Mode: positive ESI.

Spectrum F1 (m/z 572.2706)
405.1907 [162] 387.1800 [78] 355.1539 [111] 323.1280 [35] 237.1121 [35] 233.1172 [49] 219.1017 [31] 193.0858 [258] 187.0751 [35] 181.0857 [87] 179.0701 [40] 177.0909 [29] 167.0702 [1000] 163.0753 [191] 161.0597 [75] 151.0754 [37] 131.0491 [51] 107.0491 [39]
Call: [M+NH4]+ of C27H38O12; a weak lead is Ssioriside, COc1cc(CC(CO)C(COC2OCC(O)C(O)C2O)Cc2cc(OC)c(O)c(OC)c2)cc(OC)c1O or something close to it. (p = 0.69). RT 180 s.
Annotated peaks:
  405.1907: C22H29O7+ (C5H13NO5 lost)
  233.1172: C14H17O3+
  193.0858: C11H13O3+
  181.0857: C10H13O3+
  179.0701: C10H11O3+
  167.0702: C9H11O3+
  163.0753: C10H11O2+
  161.0597: C10H9O2+
  131.0491: C9H7O+
Chance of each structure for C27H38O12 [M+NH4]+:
  69% Ssioriside, COc1cc(CC(CO)C(COC2OCC(O)C(O)C2O)Cc2cc(OC)c(O)c(OC)c2)cc(OC)c1O
  31% something else

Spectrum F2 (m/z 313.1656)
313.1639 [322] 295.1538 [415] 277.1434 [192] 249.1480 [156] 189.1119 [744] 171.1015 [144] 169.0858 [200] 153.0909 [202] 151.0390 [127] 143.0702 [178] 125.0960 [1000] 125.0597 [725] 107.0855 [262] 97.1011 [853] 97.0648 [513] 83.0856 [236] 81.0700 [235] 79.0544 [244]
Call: Ion C16H25O6+, likely [M+H]+ of C16H24O6; structure open. (p = 0.84). RT 219 s.
Annotated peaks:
  313.1639: C16H25O6+ precursor
  295.1538: C16H23O5+ (H2O lost)
  277.1434: C16H21O4+ (2 H2O lost)
  249.1480: C15H21O3+ (CH2O2 + H2O lost)
  189.1119: C9H17O4+ (C7H8O2 lost)
  171.1015: C9H15O3+ (C7H10O3 lost)
  169.0858: C9H13O3+ (C7H12O3 lost)
  153.0909: C9H13O2+ (C7H12O4 lost)
  151.0390: C8H7O3+ (C8H18O3 lost)
  143.0702: C7H11O3+ (C9H14O3 lost)
  125.0597: C7H9O2+ (C9H16O4 lost)
  107.0855: C8H11+
  97.1011: C7H13+
  97.0648: C6H9O+
  83.0856: C6H11+
  81.0700: C6H9+
  79.0544: C6H7+

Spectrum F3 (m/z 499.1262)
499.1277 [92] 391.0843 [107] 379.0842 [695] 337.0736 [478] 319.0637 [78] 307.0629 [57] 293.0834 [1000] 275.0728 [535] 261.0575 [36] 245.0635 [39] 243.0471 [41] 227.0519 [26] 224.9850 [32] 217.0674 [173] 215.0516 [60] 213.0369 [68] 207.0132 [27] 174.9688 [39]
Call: Losses from the precursor: C6H10O5 to 337.0736. Formula candidates: C22H27O11S+ (98% of fragment height). Under C22H27O11S+: assigned ions: 391.0843 C19H19O7S+, 379.0842 C18H19O7S+, 337.0736 C16H17O6S+, 319.0637 C16H15O5S+, 307.0629 C15H15O5S+, 293.0834 C15H17O4S+, 275.0728 C15H15O3S+, 243.0471 C14H11O2S+, 217.0674 C13H13OS+, 215.0516 C13H11OS+, 213.0369 C13H9OS+. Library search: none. RT 96 s.

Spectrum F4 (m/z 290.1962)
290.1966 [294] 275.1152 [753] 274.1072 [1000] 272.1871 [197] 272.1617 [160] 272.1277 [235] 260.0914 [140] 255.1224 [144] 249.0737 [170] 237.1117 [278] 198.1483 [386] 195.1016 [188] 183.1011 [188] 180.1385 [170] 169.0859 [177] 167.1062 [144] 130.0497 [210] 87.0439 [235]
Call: Tentative composition C14H28NO5+. A better scan would help confirm this. RT 138 s.

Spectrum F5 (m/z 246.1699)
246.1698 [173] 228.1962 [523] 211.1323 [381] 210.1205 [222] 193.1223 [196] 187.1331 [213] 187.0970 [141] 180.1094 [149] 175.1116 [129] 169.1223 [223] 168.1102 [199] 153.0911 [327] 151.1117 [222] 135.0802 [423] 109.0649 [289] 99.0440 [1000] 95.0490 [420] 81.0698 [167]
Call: Ion C12H24NO4+, likely [M+NH4]+ of C12H20O4; structure open. (p = 0.82). RT 130 s.
Annotated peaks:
  246.1698: C12H24NO4+ precursor
  211.1323: C12H19O3+ (H2O + NH3 lost)
  193.1223: C12H17O2+ (2 H2O + NH3 lost)
  187.1331: C10H19O3+ (C2H5NO lost)
  187.0970: C9H15O4+ (C3H9N lost)
  175.1116: C12H15O+ (H9NO3 lost)
  169.1223: C10H17O2+ (C2H7NO2 lost)
  153.0911: C9H13O2+ (C3H11NO2 lost)
  151.1117: C10H15O+ (C2H9NO3 lost)
  109.0649: C7H9O+ (C5H15NO3 lost)
  99.0440: C5H7O2+ (C7H17NO2 lost)
  95.0490: C6H7O+ (C6H17NO3 lost)
  81.0698: C6H9+ (C6H15NO4 lost)

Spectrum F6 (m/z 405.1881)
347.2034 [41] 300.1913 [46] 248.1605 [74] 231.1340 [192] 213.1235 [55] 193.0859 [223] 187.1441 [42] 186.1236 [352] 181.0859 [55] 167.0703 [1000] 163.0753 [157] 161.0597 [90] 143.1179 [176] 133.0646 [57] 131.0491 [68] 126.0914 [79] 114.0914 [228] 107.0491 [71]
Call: Tentative composition C20H30NaO7+. Another ion of the same compound would help confirm this. (p = 0.54). RT 182 s.
Annotated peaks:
  193.0859: C11H13O3+
  181.0859: C10H13O3+
  167.0703: C9H11O3+
  163.0753: C10H11O2+
  161.0597: C10H9O2+
  133.0646: C9H9O+
  131.0491: C9H7O+
  107.0491: C7H7O+

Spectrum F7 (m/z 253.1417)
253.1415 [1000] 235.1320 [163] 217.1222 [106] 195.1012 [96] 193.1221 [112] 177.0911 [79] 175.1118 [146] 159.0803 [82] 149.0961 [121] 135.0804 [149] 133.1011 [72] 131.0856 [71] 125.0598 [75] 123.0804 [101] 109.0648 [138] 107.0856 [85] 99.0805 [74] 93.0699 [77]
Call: Tentative composition C12H22NaO4+. The call may need more than this one scan. (p = 0.69). RT 157 s.
Annotated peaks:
  253.1415: C12H22NaO4+ precursor
  193.1221: C12H17O2+ (H5NaO2 lost)
  175.1118: C12H15O+ (H7NaO3 lost)
  149.0961: C10H13O+ (C2H9NaO3 lost)
  133.1011: C10H13+ (C2H9NaO4 lost)
  131.0856: C10H11+ (C2H11NaO4 lost)
  125.0598: C7H9O2+ (C5H13NaO2 lost)
  109.0648: C7H9O+ (C5H13NaO3 lost)
  107.0856: C8H11+ (C4H11NaO4 lost)
  99.0805: C6H11O+ (C6H11NaO3 lost)
  93.0699: C7H9+ (C5H13NaO4 lost)

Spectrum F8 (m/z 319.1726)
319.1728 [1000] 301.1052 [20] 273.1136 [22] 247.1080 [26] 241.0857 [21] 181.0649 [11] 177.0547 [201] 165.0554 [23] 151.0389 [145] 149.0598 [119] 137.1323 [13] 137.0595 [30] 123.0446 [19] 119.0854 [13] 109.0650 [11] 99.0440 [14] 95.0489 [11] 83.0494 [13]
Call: The ion is C13H28NaO7+. Another ion of the same compound would help confirm this. RT 140 s.

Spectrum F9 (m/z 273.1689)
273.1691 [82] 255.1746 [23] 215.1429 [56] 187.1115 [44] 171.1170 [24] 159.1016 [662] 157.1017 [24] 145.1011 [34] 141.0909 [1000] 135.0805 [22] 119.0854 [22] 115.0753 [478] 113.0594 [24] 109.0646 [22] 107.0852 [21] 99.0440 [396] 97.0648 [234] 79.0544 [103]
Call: Tentative composition C14H25O5+. Another ion of the same compound would help confirm this. (p = 0.66). RT 202 s.
Annotated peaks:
  273.1691: C14H25O5+ precursor
  187.1115: C13H15O+ (CH10O4 lost)
  159.1016: C8H15O3+ (C6H10O2 lost)
  141.0909: C8H13O2+ (C6H12O3 lost)
  115.0753: C6H11O2+ (C8H14O3 lost)
  99.0440: C5H7O2+ (C9H18O3 lost)
  97.0648: C6H9O+ (C8H16O4 lost)
  79.0544: C6H7+ (C8H18O5 lost)

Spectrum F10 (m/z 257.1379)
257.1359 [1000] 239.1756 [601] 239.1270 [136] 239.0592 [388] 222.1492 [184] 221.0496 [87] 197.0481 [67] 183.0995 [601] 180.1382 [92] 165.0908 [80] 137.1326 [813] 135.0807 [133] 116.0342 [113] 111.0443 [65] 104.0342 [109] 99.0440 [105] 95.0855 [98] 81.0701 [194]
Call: Losses from the precursor: H2O to 239.1270, C6H10O5 to 95.0855. Fragments with one fitting formula: 137.1326 C10H17+, 111.0443 C6H7O2+, 99.0440 C5H7O2+, 95.0855 C7H11+, 81.0701 C6H9+. Formula: undetermined. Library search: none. RT 94 s.

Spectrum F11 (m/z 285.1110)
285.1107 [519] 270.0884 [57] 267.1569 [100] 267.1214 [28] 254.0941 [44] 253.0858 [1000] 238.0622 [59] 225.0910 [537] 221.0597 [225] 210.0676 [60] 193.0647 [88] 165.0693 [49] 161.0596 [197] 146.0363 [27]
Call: Tentatively guaiacyl chalcone, COc1cc(C=CC(O)c2ccc(O)c(OC)c2)ccc1O (C17H18O5, [M+H-H2O]+). (p = 0.53). RT 117 s.
Annotated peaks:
  285.1107: C17H17O4+ precursor
  253.0858: C16H13O3+ (CH4O lost)
  225.0910: C15H13O2+ (C2H4O2 lost)
  221.0597: C15H9O2+ (C2H8O2 lost)
  193.0647: C14H9O+ (C3H8O3 lost)
  165.0693: C13H9+ (C4H8O4 lost)
  161.0596: C10H9O2+ (C7H8O2 lost)
Chance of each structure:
  53% guaiacyl chalcone, COc1cc(C=CC(O)c2ccc(O)c(OC)c2)ccc1O as [M+H-H2O]+
  4% COc1cc(C=C=Cc2ccc(O)c(OC)c2)ccc1O as [M+H]+
  43% something else

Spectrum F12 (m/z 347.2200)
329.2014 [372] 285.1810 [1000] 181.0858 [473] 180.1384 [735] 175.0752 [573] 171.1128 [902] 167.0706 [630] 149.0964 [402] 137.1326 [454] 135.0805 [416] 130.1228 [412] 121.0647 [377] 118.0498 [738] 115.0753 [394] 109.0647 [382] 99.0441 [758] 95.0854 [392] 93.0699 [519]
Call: Fragments with one fitting formula: 171.1128 C8H15N2O2+, 167.0706 C9H11O3+, 149.0964 C10H13O+, 137.1326 C10H17+, 130.1228 C7H16NO+, 121.0647 C8H9O+, 118.0498 C4H8NO3+, 115.0753 C6H11O2+, 109.0647 C7H9O+, 99.0441 C5H7O2+, 95.0854 C7H11+, 93.0699 C7H9+. Formula: undetermined. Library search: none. RT 196 s.

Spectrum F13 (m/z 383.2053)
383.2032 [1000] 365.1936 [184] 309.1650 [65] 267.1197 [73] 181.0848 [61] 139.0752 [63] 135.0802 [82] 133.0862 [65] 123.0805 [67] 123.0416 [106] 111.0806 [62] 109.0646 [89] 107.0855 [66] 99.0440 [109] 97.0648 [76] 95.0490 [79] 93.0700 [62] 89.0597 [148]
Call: Tentative composition C18H32NaO7+. A better scan would help confirm this. (p = 0.65). RT 194 s.
Annotated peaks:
  383.2032: C18H32NaO7+ precursor
  365.1936: C18H30NaO6+ (H2O lost)
  267.1197: C12H20NaO5+ (C6H12O2 lost)
  139.0752: C8H11O2+
  133.0862: C6H13O3+
  123.0416: C5H8NaO2+
  111.0806: C7H11O+
  109.0646: C7H9O+
  107.0855: C8H11+
  99.0440: C5H7O2+
  97.0648: C6H9O+
  95.0490: C6H7O+
  93.0700: C7H9+
  89.0597: C4H9O2+

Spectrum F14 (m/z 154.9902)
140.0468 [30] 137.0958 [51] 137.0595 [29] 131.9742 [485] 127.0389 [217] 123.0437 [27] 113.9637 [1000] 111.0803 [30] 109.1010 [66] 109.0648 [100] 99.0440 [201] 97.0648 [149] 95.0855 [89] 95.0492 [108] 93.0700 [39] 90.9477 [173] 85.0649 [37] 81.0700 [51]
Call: Probably not a sample metabolite as such: iron adduct ion, FeC4H7N2O+. (p = 0.92). RT 101 s.

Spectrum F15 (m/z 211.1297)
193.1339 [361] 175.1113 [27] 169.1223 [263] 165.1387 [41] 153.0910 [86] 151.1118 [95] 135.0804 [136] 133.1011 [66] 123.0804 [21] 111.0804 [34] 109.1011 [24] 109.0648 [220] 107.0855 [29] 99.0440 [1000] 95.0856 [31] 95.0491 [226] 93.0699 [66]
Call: Fragments with one fitting formula: 169.1223 C10H17O2+. Formula: undetermined. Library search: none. RT 120 s.

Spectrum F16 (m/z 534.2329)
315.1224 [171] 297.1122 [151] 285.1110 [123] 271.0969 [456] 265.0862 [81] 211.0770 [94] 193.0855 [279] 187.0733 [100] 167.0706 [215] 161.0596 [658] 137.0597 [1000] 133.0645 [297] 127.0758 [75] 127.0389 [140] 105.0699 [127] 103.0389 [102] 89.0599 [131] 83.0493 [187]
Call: [M+NH4]+ of C27H32O10; a weak lead is COc1cc(C(O)C(CO)Oc2ccc(C(O)C(CO)c3ccc(O)c(OC)c3)cc2OC)ccc1O or something close to it. Likely class: Dibenzylbutane lignans. (p = 0.52). RT 156 s.
Annotated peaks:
  315.1224: C18H19O5+
  297.1122: C18H17O4+
  285.1110: C17H17O4+
  271.0969: C16H15O4+
  265.0862: C17H13O3+
  193.0855: C11H13O3+
  167.0706: C9H11O3+
  161.0596: C10H9O2+
  137.0597: C8H9O2+
  133.0645: C9H9O+
  127.0758: C7H11O2+
  127.0389: C6H7O3+
  105.0699: C8H9+
  103.0389: C4H7O3+
  89.0599: C4H9O2+
  83.0493: C5H7O+
Chance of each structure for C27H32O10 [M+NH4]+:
  44% COc1cc(C(O)C(CO)Oc2ccc(C(O)C(CO)c3ccc(O)c(OC)c3)cc2OC)ccc1O
  6% COc1cc(C(O)C(CO)Oc2ccc(C(O)C(CO)Oc3ccccc3OC)cc2OC)ccc1O
  50% something else

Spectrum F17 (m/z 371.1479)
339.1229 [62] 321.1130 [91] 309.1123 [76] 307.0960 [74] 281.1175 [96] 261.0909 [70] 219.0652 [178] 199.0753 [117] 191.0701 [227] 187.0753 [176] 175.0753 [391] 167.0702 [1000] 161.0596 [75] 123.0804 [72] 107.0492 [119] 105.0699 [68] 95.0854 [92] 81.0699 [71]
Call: Tentative composition C21H23O6+. (p = 0.88). RT 203 s.
Annotated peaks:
  339.1229: C20H19O5+ (CH4O lost)
  321.1130: C20H17O4+ (CH6O2 lost)
  309.1123: C19H17O4+ (C2H6O2 lost)
  307.0960: C19H15O4+ (C2H8O2 lost)
  281.1175: C18H17O3+ (C3H6O3 lost)
  261.0909: C18H13O2+ (C3H10O4 lost)
  219.0652: C12H11O4+ (C9H12O2 lost)
  199.0753: C13H11O2+ (C8H12O4 lost)
  191.0701: C11H11O3+ (C10H12O3 lost)
  187.0753: C12H11O2+ (C9H12O4 lost)
  175.0753: C11H11O2+ (C10H12O4 lost)
  167.0702: C9H11O3+
  161.0596: C10H9O2+
  107.0492: C7H7O+
  105.0699: C8H9+
  95.0854: C7H11+
  81.0699: C6H9+
Chance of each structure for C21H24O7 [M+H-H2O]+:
  20% Simulanol, COc1cc(C2Oc3c(OC)cc(C=CCO)cc3C2CO)cc(OC)c1O
  80% something else

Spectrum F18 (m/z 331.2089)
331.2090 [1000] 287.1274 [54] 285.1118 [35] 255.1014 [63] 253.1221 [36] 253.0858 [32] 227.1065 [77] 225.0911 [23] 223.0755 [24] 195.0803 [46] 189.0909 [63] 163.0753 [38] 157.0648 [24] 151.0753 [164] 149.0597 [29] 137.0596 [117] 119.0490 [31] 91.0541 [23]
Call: Tentative composition C15H32NaO6+. Another ion of the same compound would help confirm this. RT 203 s.

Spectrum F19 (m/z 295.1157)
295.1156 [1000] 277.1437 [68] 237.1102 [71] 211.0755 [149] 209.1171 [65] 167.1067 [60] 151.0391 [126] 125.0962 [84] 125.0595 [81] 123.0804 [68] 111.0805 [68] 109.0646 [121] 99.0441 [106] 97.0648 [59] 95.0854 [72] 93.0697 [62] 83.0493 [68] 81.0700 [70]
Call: The ion is C13H20NaO6+. Another ion of the same compound would help confirm this. (p = 0.92). RT 148 s.
Annotated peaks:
  295.1156: C13H20NaO6+ precursor
  237.1102: C11H18NaO4+ (C2H2O2 lost)
  209.1171: C12H17O3+ (CH3NaO3 lost)
  167.1067: C10H15O2+ (C3H5NaO4 lost)
  151.0391: C8H7O3+ (C5H13NaO3 lost)
  125.0595: C7H9O2+ (C6H11NaO4 lost)
  111.0805: C7H11O+ (C6H9NaO5 lost)
  109.0646: C7H9O+ (C6H11NaO5 lost)
  99.0441: C5H7O2+ (C8H13NaO4 lost)
  97.0648: C6H9O+ (C7H11NaO5 lost)
  95.0854: C7H11+
  93.0697: C7H9+
  83.0493: C5H7O+
  81.0700: C6H9+

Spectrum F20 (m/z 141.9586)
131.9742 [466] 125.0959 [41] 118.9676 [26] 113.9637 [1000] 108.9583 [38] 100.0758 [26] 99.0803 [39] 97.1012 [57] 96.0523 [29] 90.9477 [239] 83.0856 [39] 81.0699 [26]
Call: Reads as inorganic or metal-containing ion. (p = 0.80). RT 99 s.

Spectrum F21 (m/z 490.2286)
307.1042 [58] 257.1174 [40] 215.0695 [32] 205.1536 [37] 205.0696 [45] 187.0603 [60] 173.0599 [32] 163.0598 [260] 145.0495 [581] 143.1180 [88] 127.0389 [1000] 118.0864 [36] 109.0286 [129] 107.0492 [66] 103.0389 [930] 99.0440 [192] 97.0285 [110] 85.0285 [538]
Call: [M+NH4]+ of C22H32O11; a weak lead is CC(CCc1ccc(O)cc1)OC1OC(COC(=O)CC(C)(O)CC(=O)O)C(O)C(O)C1O or something close to it. (p = 0.51). RT 181 s.
Annotated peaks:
  257.1174: C16H17O3+
  187.0603: C8H11O5+
  163.0598: C6H11O5+
  145.0495: C6H9O4+
  127.0389: C6H7O3+
  109.0286: C6H5O2+
  107.0492: C7H7O+
  103.0389: C4H7O3+
  99.0440: C5H7O2+
  97.0285: C5H5O2+
  85.0285: C4H5O2+
Chance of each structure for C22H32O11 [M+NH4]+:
  24% CC(CCc1ccc(O)cc1)OC1OC(COC(=O)CC(C)(O)CC(=O)O)C(O)C(O)C1O
  76% something else

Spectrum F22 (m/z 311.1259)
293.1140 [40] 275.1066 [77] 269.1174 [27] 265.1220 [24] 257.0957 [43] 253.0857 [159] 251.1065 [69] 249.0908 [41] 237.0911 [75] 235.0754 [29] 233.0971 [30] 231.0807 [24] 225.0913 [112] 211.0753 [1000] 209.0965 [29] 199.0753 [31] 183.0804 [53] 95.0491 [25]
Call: Formula candidates: C17H20NaO4+ (81% of fragment height). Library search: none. RT 148 s.

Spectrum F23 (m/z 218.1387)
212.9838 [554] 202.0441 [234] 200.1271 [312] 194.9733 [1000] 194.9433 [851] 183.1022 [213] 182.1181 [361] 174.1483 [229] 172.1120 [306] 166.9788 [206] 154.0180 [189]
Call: The ion is C10H20NO4+. A better scan would help confirm this. RT 107 s.

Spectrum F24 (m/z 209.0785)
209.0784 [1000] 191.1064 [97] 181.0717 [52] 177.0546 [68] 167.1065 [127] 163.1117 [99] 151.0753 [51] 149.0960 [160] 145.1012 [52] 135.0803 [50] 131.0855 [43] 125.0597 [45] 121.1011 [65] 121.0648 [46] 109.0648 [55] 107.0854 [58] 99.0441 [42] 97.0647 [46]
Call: Ion C9H14NaO4+, likely [M+Na]+ of C9H14O4; structure open. Another ion of the same compound would help confirm this. (p = 0.75). RT 127 s.
Annotated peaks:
  209.0784: C9H14NaO4+ precursor
  151.0753: C9H11O2+ (H3NaO2 lost)
  125.0597: C7H9O2+ (C2H5NaO2 lost)
  121.0648: C8H9O+ (CH5NaO3 lost)
  109.0648: C7H9O+ (C2H5NaO3 lost)
  107.0854: C8H11+ (CH3NaO4 lost)
  99.0441: C5H7O2+ (C4H7NaO2 lost)
  97.0647: C6H9O+ (C3H5NaO3 lost)

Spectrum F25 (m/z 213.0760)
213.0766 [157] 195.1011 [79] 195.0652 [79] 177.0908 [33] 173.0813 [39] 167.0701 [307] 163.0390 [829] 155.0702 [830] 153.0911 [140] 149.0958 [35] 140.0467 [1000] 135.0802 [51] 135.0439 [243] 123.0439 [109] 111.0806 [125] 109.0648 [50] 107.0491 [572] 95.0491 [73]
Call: [M+H]+ of C10H12O5, probably Danielone, COc1cc(C(=O)CO)cc(OC)c1O. Likely class: Organooxygen compounds. (p = 0.74). RT 113 s.
Annotated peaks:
  213.0766: C10H13O5+ precursor
  195.0652: C10H11O4+ (H2O lost)
  167.0701: C9H11O3+ (CH2O2 lost)
  163.0390: C9H7O3+ (CH6O2 lost)
  155.0702: C8H11O3+ (C2H2O2 lost)
  140.0467: C7H8O3+•
  135.0439: C8H7O2+ methylenedioxybenzyl or methoxybenzoyl
  123.0439: C7H7O2+ (C3H6O3 lost)
  111.0806: C7H11O+ (C3H2O4 lost)
  109.0648: C7H9O+ (C3H4O4 lost)
  107.0491: C7H7O+ (C3H6O4 lost)
  95.0491: C6H7O+ (C4H6O4 lost)
Chance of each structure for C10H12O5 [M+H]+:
  74% Danielone, COc1cc(C(=O)CO)cc(OC)c1O
  26% something else

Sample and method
Species named by the depositors: Homo sapiens
Mass spectrometer: Q Exactive
Sample: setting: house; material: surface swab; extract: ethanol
Data set: Homechem LCMS data
Keywords: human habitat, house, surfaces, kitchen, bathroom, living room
